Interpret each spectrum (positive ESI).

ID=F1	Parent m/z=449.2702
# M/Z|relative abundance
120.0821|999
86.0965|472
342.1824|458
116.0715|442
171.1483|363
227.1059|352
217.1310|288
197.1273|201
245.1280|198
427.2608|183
By mass alone: 116.0715 C5H10NO2+, 86.0965 C5H12N+. Formula: undetermined. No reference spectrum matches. RT = 3.0 min

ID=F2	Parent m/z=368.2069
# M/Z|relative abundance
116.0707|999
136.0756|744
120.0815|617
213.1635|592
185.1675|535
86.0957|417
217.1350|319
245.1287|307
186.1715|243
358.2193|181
By mass alone: 120.0815 C8H10N+, 116.0707 C5H10NO2+, 86.0957 C5H12N+. Formula: undetermined. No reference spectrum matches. RT = 3.0 min

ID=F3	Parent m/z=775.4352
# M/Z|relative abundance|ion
344.1818|999|
227.1051|326|
624.3709|273|
606.3615|241|C32H49N5NaO5+
86.0956|203|C5H12N+
583.3224|200|
230.1158|196|C12H17NNaO2+
455.2721|177|
584.3223|174|
326.1722|160|
Best ion formula, uncertain: C40H60N6NaO8+. Another ion of the same compound would help confirm this. RT = 3.4 min

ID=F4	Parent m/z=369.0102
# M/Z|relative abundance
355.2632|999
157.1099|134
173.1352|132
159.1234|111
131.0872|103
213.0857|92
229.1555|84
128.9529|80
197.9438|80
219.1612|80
By mass alone: 159.1234 C6H15N4O+. Formula: undetermined. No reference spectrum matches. RT = 5.0 min

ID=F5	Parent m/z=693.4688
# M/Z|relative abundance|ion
415.2799|999|C24H40NaO4+
301.1776|368|C17H26NaO3+
416.2801|188|
433.3006|162|
297.9583|88|
416.1919|72|
579.2130|70|
359.2773|66|
224.9646|65|
318.0002|60|
Best ion formula, uncertain: C41H66NaO7+. Another ion of the same compound would help confirm this. RT = 6.0 min

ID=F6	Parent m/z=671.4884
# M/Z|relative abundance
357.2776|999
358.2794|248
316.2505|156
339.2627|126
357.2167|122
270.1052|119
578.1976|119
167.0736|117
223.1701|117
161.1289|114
Best ion formula, uncertain: C41H67O7+. A better scan would help confirm this. Some main peaks are unassigned, so the spectrum may be mixed. RT = 6.0 min

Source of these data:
Source given for the study: multiple bacteria species
MS platform: maXis
Material: bacterial culture
Time: 72 h anaerobic incubation
Extract: methanol
Method: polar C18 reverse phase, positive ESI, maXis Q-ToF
Strain: Bacteroides sp. 4_1_36
Medium: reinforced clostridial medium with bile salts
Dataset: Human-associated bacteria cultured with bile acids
